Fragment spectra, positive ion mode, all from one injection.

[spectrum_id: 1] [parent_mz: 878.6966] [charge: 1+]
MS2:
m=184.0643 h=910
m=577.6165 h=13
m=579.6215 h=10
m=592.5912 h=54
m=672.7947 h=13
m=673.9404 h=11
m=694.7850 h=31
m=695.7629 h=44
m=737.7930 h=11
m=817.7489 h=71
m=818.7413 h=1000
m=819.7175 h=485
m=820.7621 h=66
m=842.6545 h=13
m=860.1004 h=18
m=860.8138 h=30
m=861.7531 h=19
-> Ion formula probably C52H97NO7P+. A better scan would help confirm this. tR 1445 s.

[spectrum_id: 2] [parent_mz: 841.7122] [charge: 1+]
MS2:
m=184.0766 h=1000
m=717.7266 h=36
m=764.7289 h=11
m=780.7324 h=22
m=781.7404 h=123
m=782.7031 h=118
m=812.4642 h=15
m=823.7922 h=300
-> Ion formula probably C49H98N2O6P+. tR 1450 s.

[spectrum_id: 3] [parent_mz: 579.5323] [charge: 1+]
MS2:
m=95.0852 h=421 C7H11+
m=96.0885 h=21
m=97.1008 h=182 C7H13+
m=98.1041 h=9
m=99.0800 h=8
m=99.1164 h=6
m=109.1009 h=329 C8H13+
m=110.1043 h=17
m=111.1165 h=88 C8H15+
m=112.1198 h=6
m=123.1166 h=196 C9H15+
m=124.1199 h=13
m=125.1323 h=28 C9H17+
m=137.1324 h=102 C10H17+
m=138.1355 h=7
m=139.1479 h=7
m=151.1481 h=44 C11H19+
m=165.1637 h=31 C12H21+
m=179.1794 h=13
m=193.1948 h=8
m=221.2262 h=32 C16H29+
m=239.2368 h=151 C16H31O+
m=240.2401 h=18
m=249.2574 h=28 C18H33+
m=250.2606 h=5
m=267.2679 h=86 C18H35O+
m=268.2721 h=12
m=268.2981 h=6
m=282.2782 h=7
m=427.3254 h=7
m=579.5336 h=1000 precursor
-> Ion formula probably C37H71O4+. tR 1453 s.

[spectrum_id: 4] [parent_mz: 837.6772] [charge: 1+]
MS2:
m=146.9816 h=117 C2H5NaO4P+
m=614.6227 h=24
m=632.6338 h=25
m=654.6150 h=1000
m=655.6204 h=65
m=778.6065 h=445 C44H86NNaO6P+ (C3H9N lost)
m=779.6135 h=30
m=837.6810 h=37 precursor
-> Likely the lipid SM 42:1;O2 (C47H95N2O6P, [M+Na]+). Confidence 0.83. tR 1456 s.

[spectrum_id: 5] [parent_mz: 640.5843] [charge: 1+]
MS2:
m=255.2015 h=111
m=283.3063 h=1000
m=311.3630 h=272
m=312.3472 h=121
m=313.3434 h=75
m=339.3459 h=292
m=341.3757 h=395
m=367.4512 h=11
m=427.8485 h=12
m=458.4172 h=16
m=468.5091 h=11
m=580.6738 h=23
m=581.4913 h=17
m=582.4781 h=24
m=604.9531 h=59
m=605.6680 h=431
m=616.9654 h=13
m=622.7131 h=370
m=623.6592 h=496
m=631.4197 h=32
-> Ion formula probably C39H78NO5+. Some main peaks are unassigned, so the spectrum may be mixed. tR 1461 s.

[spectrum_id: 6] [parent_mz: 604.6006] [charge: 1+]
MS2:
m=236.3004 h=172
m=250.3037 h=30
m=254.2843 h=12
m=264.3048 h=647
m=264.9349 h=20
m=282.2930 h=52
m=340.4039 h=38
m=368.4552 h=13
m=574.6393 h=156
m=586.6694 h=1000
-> Ion formula probably C40H78NO2+. A better scan would help confirm this. Some main peaks are unassigned, so the spectrum may be mixed. tR 1473 s.

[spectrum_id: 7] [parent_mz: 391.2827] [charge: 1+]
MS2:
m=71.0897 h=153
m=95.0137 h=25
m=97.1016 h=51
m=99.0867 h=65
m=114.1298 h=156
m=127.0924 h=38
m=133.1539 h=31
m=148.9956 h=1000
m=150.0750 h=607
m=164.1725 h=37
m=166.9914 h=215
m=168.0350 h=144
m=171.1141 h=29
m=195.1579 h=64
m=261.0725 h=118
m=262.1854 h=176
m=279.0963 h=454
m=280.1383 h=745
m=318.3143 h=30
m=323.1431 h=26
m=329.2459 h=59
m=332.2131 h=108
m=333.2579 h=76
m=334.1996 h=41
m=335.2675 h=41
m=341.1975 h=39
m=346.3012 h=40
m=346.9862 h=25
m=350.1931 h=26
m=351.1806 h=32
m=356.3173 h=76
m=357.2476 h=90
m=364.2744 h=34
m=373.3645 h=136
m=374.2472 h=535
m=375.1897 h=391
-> Ion formula probably C24H39O4+. Some main peaks are unassigned, so the spectrum may be mixed. tR 1478 s.

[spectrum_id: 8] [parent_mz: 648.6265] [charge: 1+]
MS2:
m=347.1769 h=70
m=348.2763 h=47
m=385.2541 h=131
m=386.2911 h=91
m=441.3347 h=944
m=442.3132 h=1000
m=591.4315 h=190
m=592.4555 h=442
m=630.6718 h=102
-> Ion formula probably C42H82NO3+. A better scan would help confirm this. tR 1481 s.

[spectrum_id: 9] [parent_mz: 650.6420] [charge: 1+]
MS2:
m=95.0851 h=20
m=97.1007 h=13
m=109.1009 h=16
m=254.2837 h=14
m=266.2837 h=169 C18H36N+
m=284.2943 h=348 C18H38NO+
m=302.3047 h=85 C18H40NO2+
m=349.3456 h=18
m=366.3727 h=32
m=614.6222 h=67 C42H80NO+ (2 H2O lost)
m=632.6329 h=1000 C42H82NO2+ (H2O lost)
m=650.6434 h=49 precursor
-> Tentatively the lipid Cer 42:1;O2 (C42H83NO3, [M+H]+). Confidence 0.67. tR 1487 s.

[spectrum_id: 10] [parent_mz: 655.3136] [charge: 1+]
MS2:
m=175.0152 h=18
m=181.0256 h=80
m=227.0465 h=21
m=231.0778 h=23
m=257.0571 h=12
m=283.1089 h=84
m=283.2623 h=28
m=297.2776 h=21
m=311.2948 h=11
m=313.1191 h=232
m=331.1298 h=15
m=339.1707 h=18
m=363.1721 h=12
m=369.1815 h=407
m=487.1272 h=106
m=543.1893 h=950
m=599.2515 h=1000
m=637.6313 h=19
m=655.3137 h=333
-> Tentative formulas, best first: C33H53O9P2+ (score 0.25, explains 96%). Neutral losses: C4H8 to 599.2515. tR 1496 s.

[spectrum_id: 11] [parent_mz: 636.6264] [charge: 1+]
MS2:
m=268.2494 h=11
m=283.3191 h=24
m=309.2615 h=32
m=310.2758 h=20
m=352.4059 h=13
m=463.5609 h=11
m=506.3537 h=12
m=562.3007 h=10
m=576.3810 h=46
m=577.4750 h=19
m=578.5813 h=25
m=591.4199 h=11
m=592.5863 h=11
m=600.5814 h=32
m=601.5032 h=19
m=618.6146 h=1000 C41H80NO2+ (H2O lost)
m=619.3882 h=160
m=627.7362 h=42
-> Likely the lipid Cer 41:1;O2 (C41H81NO3, [M+H]+). Confidence 0.80. tR 1497 s.

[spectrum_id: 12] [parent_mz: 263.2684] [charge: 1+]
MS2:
m=104.9919 h=36
m=132.1380 h=1000 C7H18NO+
m=146.1539 h=18
m=245.2243 h=11
-> Ion formula probably C14H35N2O2+. Confidence 0.74. tR 1501 s.

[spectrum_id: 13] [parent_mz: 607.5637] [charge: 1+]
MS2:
m=95.0852 h=334 C7H11+
m=96.0885 h=20
m=97.1008 h=176 C7H13+
m=98.1041 h=12
m=99.0801 h=7
m=99.1164 h=5
m=109.1009 h=253 C8H13+
m=110.1042 h=18
m=111.1165 h=105 C8H15+
m=112.1198 h=8
m=123.1166 h=167 C9H15+
m=124.1199 h=13
m=125.1322 h=26 C9H17+
m=137.1324 h=90 C10H17+
m=138.1357 h=8
m=151.1480 h=34 C11H19+
m=165.1637 h=21 C12H21+
m=179.1794 h=15 C13H23+
m=193.1949 h=13
m=207.2109 h=7
m=249.2574 h=49 C18H33+
m=250.2612 h=8
m=267.2679 h=173 C18H35O+
m=268.2720 h=30
m=268.2990 h=30
m=285.2785 h=6
m=286.3103 h=5
m=340.3570 h=10
m=341.3049 h=6
m=439.2025 h=5
m=495.2650 h=20
m=496.2687 h=9
m=590.6238 h=14
m=607.5648 h=1000 precursor
-> The ion is C39H75O4+. Class: Glycerolipids. Confidence 1.00. tR 1504 s.

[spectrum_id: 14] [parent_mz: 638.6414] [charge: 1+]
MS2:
m=95.0851 h=17
m=109.1009 h=13
m=252.2686 h=11
m=254.2836 h=12
m=266.2837 h=159 C18H36N+
m=270.2786 h=22
m=283.2627 h=159 C18H35O2+
m=284.2943 h=312 C18H38NO+
m=298.3100 h=10
m=302.3047 h=78 C18H40NO2+
m=311.2937 h=160 C20H39O2+
m=354.3724 h=150 C23H48NO+
m=368.3879 h=10
m=602.6229 h=66 C41H80NO+ (2 H2O lost)
m=620.6326 h=1000 C41H82NO2+ (H2O lost)
-> Likely the lipid Cer 41:0;O2 (C41H83NO3, [M+H]+). Confidence 0.81. tR 1515 s.

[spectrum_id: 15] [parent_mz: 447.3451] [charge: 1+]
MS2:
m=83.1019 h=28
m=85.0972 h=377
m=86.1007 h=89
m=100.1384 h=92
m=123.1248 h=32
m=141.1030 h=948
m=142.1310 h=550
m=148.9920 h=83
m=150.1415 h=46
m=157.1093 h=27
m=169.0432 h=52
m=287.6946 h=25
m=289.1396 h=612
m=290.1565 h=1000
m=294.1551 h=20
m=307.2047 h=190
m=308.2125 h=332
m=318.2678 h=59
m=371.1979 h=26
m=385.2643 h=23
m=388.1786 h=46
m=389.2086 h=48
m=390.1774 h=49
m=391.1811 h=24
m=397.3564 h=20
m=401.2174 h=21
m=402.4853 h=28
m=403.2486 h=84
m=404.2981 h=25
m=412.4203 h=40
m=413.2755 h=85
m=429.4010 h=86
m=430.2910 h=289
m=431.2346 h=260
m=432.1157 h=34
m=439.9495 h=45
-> Ion formula probably C28H47O4+. Some main peaks are unassigned, so the spectrum may be mixed. tR 1517 s.

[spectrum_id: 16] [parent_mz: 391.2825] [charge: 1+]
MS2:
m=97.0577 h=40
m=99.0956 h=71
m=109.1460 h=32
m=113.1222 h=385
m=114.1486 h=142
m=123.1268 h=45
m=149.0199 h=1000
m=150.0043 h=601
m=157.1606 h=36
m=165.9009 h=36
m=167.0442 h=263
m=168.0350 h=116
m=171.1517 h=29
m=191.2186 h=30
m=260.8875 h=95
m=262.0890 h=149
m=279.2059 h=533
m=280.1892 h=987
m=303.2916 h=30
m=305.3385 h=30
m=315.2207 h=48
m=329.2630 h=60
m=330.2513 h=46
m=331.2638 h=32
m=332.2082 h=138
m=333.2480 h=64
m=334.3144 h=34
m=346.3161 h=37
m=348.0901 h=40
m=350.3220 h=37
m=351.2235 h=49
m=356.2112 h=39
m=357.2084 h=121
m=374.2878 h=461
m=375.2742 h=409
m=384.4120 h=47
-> Ion formula probably C24H39O4+. Some main peaks are unassigned, so the spectrum may be mixed. tR 1518 s.

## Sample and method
Source: Homo sapiens
Instrument: LTQ Velos ETD
Material: blood plasma
Clinical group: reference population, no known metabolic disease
Method: LC-MS/MS lipidomics positive mode
Title: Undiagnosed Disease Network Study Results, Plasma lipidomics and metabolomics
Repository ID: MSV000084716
